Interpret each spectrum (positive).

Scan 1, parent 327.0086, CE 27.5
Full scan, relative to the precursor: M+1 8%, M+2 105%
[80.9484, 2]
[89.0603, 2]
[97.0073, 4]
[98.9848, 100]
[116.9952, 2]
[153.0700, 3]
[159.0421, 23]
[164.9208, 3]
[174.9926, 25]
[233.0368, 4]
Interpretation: Ion formula probably C9H19Cl3O4P+. Elutes at 34.6 min.

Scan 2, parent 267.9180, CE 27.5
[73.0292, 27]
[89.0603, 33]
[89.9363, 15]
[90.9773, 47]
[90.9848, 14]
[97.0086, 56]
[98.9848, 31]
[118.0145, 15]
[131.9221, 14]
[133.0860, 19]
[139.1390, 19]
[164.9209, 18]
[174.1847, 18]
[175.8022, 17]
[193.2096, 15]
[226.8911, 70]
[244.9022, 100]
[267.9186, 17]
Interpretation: Likely inorganic or metal-containing ion. The spectrum may be mixed. Elutes at 34.6 min.

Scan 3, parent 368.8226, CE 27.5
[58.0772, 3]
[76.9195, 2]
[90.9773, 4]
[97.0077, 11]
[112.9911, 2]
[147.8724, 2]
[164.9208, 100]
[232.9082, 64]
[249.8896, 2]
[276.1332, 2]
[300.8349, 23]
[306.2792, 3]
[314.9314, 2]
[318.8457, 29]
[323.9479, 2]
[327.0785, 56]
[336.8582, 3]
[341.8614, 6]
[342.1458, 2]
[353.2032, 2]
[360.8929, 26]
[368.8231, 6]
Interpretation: Likely inorganic or metal-containing ion. The spectrum may be mixed. Elutes at 34.6 min.

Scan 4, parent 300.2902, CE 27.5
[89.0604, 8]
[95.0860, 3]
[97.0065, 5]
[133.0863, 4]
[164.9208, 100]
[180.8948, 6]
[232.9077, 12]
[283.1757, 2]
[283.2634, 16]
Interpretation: Ion formula probably C18H38NO2+. Some main peaks are unassigned, so the spectrum may be mixed. The spectrum may be mixed. Elutes at 34.6 min.

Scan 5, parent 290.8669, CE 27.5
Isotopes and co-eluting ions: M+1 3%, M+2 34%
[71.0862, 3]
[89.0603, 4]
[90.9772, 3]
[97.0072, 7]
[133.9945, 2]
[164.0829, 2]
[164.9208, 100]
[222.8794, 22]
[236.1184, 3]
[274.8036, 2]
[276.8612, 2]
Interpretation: Likely inorganic or metal-containing ion. Elutes at 34.7 min.

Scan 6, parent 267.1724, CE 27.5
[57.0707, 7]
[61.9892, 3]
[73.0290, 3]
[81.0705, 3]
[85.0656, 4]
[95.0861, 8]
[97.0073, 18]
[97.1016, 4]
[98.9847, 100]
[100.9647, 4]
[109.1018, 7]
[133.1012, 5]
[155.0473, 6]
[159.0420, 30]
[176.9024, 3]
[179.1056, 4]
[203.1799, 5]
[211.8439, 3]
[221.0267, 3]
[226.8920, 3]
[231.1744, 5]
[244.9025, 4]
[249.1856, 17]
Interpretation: [M+H]+ of C12H27O4P; best candidate, uncertain: Tributyl phosphate, CCCCOP(=O)(OCCCC)OCCCC. Likely class: Organic phosphoric acids and derivatives. This scan alone may not settle the call. The spectrum may be mixed. Elutes at 34.7 min.
Chance of each structure for C12H27O4P [M+H]+: Tributyl phosphate, CCCCOP(=O)(OCCCC)OCCCC, p=0.55; Triisobutyl phosphate, CC(C)COP(=O)(OCC(C)C)OCC(C)C, p=0.05; something else, p=0.40

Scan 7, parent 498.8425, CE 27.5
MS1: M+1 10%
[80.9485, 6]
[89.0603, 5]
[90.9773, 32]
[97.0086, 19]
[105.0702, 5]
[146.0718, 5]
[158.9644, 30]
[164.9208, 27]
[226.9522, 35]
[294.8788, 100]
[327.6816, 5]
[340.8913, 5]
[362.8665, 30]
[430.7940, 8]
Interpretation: Likely inorganic or metal-containing ion. Elutes at 34.7 min.

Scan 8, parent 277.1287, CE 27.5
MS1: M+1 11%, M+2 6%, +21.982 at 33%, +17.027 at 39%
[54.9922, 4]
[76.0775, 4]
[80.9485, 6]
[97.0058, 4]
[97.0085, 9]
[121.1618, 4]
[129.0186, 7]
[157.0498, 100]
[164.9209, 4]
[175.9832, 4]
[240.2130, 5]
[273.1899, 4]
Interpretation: [M+H]+ of C12H20O7; a weak lead is Triethyl citrate, CCOC(=O)CC(O)(CC(=O)OCC)C(=O)OCC or something close to it. Elutes at 34.7 min.
Chance of each structure for C12H20O7 [M+H]+: Triethyl citrate, CCOC(=O)CC(O)(CC(=O)OCC)C(=O)OCC, p=0.43; something else, p=0.57

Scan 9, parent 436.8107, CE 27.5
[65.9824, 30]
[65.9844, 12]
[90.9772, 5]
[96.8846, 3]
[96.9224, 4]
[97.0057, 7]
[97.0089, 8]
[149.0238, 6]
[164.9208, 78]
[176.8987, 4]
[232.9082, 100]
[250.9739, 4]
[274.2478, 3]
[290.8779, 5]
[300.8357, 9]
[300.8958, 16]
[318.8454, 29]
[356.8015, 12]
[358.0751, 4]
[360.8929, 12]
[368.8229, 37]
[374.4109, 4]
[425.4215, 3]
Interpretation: Likely inorganic or metal-containing ion. The spectrum may be mixed. Elutes at 34.7 min.

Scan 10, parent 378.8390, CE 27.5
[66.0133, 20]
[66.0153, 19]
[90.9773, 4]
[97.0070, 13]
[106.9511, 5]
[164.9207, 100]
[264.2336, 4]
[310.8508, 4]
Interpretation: Likely inorganic or metal-containing ion. This scan alone may not settle the call. Elutes at 34.7 min.

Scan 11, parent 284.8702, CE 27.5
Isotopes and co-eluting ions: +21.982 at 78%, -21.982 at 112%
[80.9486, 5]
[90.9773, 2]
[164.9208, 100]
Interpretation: Likely inorganic or metal-containing ion. Elutes at 34.7 min.

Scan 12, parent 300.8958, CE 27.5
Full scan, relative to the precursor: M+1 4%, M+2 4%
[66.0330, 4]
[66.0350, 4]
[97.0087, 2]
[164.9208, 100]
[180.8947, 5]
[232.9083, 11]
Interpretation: Likely inorganic or metal-containing ion. Elutes at 34.7 min.

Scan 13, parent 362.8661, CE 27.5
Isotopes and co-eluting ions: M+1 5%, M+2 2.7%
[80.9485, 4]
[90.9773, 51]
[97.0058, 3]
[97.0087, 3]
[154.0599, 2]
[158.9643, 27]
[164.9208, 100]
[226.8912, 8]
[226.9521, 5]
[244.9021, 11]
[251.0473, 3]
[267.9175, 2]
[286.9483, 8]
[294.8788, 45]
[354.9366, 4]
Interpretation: Likely inorganic or metal-containing ion. Elutes at 34.7 min.

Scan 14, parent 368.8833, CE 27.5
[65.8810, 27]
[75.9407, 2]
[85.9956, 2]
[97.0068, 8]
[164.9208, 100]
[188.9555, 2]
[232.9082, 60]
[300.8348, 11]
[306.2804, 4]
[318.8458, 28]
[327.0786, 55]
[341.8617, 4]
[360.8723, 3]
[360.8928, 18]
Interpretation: Likely inorganic or metal-containing ion. The spectrum may be mixed. Elutes at 34.7 min.

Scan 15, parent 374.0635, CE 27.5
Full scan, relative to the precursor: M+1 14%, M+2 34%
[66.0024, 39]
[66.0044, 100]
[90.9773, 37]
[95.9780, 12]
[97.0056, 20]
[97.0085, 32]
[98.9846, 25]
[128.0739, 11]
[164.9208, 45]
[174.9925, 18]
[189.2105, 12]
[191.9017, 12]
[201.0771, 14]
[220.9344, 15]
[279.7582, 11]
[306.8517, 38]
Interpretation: Likely inorganic or metal-containing ion. This scan alone may not settle the call. Elutes at 34.7 min.

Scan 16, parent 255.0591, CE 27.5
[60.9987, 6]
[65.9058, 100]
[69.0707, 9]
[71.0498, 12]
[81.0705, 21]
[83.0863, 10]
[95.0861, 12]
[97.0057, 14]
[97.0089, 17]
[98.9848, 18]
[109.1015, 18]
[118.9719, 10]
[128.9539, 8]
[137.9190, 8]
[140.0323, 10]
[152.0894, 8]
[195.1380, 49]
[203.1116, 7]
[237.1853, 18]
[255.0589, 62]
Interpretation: No annotation. The spectrum may be mixed. Elutes at 34.7 min.

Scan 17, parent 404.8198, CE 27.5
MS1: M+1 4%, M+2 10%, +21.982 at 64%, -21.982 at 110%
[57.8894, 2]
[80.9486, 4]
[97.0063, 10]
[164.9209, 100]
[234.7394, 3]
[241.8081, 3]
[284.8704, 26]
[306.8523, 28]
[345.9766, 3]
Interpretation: Likely inorganic or metal-containing ion. Elutes at 34.7 min.

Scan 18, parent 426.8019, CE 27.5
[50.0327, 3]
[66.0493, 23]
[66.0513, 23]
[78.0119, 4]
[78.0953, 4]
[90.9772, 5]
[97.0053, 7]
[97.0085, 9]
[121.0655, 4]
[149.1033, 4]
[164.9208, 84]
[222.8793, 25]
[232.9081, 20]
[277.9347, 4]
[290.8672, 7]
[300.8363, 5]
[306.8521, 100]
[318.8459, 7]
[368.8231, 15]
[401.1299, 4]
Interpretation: Likely inorganic or metal-containing ion. The spectrum may be mixed. Elutes at 34.7 min.

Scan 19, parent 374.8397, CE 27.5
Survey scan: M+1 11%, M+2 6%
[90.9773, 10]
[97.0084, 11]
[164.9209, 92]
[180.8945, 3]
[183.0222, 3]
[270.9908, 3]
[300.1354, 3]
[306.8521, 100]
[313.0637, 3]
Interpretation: Likely inorganic or metal-containing ion. Elutes at 34.8 min.

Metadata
Organism or sample type: Homo sapiens
Instrument: Thermo Q Exactive Orbitrap
Method: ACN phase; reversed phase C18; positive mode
Treatment: adipogenic differentiation cocktail
Extract: ACN phase
Strain: TERT-hWA
Material: Adipocyte spheroids
Time: day 0
Dataset: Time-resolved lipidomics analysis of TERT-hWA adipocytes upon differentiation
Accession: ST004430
